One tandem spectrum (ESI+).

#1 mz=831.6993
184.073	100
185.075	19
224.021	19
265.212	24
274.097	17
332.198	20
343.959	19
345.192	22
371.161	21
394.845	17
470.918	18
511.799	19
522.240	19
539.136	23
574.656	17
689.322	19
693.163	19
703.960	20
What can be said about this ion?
Tentative composition C47H96N2O7P+. This scan alone may not settle the call. Much of the strong signal is not assigned to this ion. RT 414 s.

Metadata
MS platform: maXis
Sample: run type: blank
Title: Bicarbonate and Pseudomonas 3D
